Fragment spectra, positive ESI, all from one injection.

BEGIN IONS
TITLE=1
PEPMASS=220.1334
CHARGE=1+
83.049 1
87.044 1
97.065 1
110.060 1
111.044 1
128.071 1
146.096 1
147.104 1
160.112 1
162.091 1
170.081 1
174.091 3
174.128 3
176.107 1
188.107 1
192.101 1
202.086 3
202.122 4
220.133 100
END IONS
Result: Fragments: 202.122 C13H16NO+, 174.128 C12H16N+. C13H18NO2+; most likely C13H17NO2 as [M+H]+. No structure assigned. It comes off at 1.9 min.

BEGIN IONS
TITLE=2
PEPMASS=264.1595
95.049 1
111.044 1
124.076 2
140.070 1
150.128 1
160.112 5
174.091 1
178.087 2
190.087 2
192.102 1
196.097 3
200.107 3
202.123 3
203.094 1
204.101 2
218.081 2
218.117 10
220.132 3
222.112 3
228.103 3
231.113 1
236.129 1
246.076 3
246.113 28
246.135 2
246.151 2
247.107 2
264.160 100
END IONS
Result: Ion formula probably C15H22NO3+. A better scan would help confirm this. It comes off at 1.9 min.

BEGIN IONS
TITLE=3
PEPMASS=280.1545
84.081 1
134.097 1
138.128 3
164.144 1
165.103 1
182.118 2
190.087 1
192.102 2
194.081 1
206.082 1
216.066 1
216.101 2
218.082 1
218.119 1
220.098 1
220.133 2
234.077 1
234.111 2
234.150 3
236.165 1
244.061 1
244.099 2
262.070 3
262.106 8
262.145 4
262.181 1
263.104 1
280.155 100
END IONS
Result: The ion is C15H22NO4+. It comes off at 1.9 min.

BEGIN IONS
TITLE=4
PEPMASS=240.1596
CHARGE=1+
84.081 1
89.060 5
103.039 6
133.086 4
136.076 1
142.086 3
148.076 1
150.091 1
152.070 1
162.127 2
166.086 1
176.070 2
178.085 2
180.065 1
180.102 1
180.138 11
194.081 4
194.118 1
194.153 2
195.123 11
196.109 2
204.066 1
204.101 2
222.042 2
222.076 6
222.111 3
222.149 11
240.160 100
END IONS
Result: Main product ions: 222.149 C13H20NO2+, 180.138 C11H18NO+, 142.086 C7H12NO2+, 103.039 C4H7O3+. C13H22NO3+; most likely C13H21NO3 as [M+H]+. No structure assigned. It comes off at 1.9 min.

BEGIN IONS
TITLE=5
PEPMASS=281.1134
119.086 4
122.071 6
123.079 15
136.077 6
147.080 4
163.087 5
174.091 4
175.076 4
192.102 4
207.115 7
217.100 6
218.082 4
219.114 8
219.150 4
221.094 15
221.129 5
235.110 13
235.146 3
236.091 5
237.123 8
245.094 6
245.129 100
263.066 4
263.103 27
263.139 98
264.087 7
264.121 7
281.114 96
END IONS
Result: Ion formula probably C13H17N2O5+. This spectrum alone may not be enough to confirm it. It comes off at 1.9 min.

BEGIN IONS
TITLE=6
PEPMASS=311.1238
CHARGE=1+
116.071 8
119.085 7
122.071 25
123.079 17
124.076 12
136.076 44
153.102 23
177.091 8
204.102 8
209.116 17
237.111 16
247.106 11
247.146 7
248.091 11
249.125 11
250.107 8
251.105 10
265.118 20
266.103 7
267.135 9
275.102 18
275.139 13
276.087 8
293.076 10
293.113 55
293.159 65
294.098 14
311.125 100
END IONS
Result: Fragment formulas: 293.113 C14H17N2O5+, 265.118 C13H17N2O4+, 153.102 C8H13N2O+, 136.076 C8H10NO+. C14H19N2O6+; most likely C14H18N2O6 as [M+H]+. No structure assigned. It comes off at 1.9 min.

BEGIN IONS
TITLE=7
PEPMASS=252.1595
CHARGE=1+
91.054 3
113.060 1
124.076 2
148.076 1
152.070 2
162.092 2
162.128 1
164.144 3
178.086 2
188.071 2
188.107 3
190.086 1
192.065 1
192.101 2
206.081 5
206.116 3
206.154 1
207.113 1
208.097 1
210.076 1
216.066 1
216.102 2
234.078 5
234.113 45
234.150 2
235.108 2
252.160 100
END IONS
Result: Ion formula probably C14H22NO3+. It comes off at 1.9 min.

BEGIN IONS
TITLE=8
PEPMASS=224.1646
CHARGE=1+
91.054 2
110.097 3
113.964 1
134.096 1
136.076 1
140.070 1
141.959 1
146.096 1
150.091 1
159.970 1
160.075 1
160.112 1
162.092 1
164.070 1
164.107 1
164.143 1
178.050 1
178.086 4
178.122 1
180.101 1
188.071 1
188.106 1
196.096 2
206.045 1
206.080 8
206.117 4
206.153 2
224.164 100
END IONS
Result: Ion formula probably C13H22NO2+. It comes off at 2.0 min.

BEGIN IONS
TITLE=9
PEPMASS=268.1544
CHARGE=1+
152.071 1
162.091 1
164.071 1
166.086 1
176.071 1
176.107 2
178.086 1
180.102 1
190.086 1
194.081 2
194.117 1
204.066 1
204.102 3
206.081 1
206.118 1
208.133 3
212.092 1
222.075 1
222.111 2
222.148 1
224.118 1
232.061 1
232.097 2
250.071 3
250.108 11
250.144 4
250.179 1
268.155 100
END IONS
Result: The ion is C14H22NO4+. It comes off at 2.0 min.

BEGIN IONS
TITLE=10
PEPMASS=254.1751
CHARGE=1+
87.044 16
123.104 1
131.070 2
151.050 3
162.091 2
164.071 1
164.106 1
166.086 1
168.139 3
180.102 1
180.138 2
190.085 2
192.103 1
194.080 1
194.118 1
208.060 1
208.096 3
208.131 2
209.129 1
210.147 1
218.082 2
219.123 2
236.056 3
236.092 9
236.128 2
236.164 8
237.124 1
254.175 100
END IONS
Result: Fragments: 236.164 C14H22NO2+, 180.138 C11H18NO+, 168.139 C10H18NO+, 164.106 C10H14NO+, 131.070 C6H11O3+, 87.044 C4H7O2+. Ion formula probably C14H24NO3+. It comes off at 2.0 min.

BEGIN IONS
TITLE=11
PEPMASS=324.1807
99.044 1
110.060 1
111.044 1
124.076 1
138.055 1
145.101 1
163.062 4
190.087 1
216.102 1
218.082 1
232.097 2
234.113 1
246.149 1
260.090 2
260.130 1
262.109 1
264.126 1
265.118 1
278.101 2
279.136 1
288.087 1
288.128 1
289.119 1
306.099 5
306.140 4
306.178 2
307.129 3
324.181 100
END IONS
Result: Ion formula probably C17H26NO5+. This ion alone may not settle the call. It comes off at 2.0 min.

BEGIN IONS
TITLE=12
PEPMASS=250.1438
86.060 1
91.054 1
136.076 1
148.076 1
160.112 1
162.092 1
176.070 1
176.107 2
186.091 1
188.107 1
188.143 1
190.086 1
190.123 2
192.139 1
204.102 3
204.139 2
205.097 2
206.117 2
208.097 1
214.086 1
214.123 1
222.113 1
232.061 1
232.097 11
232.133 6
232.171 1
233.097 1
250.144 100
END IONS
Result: Fragment formulas: 232.133 C14H18NO2+, 204.102 C12H14NO2+. The ion is C14H20NO3+. It comes off at 2.1 min.

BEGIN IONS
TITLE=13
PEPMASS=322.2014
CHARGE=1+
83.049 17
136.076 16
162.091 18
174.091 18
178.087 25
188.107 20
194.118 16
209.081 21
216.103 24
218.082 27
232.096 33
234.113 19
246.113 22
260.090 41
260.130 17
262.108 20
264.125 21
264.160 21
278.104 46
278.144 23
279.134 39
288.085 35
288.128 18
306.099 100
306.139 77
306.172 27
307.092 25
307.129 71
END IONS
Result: The ion is C18H28NO4+. A better scan would help confirm this. Some main peaks are unassigned, so the spectrum may be mixed. It comes off at 2.1 min.

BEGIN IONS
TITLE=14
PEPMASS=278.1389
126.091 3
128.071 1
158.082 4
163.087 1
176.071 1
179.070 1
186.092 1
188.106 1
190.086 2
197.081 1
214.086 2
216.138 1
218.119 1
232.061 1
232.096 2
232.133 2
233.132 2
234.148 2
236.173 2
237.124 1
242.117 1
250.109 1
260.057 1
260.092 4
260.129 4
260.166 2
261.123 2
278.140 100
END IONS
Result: Fragment formulas: 260.129 C15H18NO3+, 158.082 C7H12NO3+, 126.091 C7H12NO+. Ion formula probably C15H20NO4+. It comes off at 2.2 min.

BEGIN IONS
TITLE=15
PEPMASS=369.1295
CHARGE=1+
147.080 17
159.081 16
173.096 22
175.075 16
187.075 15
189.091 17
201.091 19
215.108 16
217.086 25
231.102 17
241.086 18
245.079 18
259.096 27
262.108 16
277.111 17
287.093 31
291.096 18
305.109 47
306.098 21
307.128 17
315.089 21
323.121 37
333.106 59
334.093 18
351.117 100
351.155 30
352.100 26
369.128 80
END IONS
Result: The ion is C16H21N2O8+. A better scan would help confirm this. It comes off at 2.3 min.

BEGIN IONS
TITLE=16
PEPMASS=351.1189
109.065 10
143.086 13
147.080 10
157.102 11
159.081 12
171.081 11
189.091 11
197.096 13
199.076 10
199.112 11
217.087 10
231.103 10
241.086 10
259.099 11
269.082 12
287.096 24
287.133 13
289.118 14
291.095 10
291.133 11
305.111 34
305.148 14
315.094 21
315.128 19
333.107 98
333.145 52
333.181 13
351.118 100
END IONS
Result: By mass alone: 157.102 C12H13+, 147.080 C10H11O+, 143.086 C11H11+, 109.065 C7H9O+. It comes off at 2.3 min.

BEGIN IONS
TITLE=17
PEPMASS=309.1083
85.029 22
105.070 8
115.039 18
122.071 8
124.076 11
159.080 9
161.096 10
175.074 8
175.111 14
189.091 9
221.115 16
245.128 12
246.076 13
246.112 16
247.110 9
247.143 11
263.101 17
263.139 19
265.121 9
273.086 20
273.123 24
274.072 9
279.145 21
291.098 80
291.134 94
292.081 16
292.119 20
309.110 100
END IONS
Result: C14H17N2O6+; most likely C14H16N2O6 as [M+H]+. No structure assigned. It comes off at 2.3 min.

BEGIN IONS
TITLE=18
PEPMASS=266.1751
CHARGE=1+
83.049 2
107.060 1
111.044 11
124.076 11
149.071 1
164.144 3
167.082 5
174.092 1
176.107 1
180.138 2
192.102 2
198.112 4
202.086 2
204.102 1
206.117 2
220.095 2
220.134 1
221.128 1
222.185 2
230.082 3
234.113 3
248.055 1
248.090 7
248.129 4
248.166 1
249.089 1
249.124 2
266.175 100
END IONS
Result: Ion formula probably C15H24NO3+. It comes off at 2.3 min.

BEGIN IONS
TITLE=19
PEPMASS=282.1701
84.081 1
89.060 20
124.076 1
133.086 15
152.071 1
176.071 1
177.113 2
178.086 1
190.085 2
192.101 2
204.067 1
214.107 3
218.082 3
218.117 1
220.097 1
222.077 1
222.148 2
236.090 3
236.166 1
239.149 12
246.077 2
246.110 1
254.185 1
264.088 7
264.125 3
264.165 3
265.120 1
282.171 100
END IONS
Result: C15H24NO4+; most likely C15H23NO4 as [M+H]+. No structure assigned. It comes off at 2.4 min.

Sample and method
Source given for the study: environmental samples
Acquired on: Q Exactive
Sample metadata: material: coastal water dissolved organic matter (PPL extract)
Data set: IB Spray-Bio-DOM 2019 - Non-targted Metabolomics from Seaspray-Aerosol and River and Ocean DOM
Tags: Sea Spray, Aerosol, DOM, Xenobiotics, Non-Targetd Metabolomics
